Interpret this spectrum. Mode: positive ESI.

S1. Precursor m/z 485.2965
86.0970:100[C5H12N+] 132.1020:6[C6H14NO2+] 145.0608:6[C5H9N2O3+] 213.1233:20[C10H17N2O3+] 241.1183:3 245.1858:5[C12H25N2O3+] 326.2072:11[C16H28N3O4+] 354.2023:4
Interpretation: Tentative composition C23H41N4O7+. (p = 0.73). Elutes at 7.8 min.

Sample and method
Source given for the study: environmental samples
MS platform: Q Exactive
Preparation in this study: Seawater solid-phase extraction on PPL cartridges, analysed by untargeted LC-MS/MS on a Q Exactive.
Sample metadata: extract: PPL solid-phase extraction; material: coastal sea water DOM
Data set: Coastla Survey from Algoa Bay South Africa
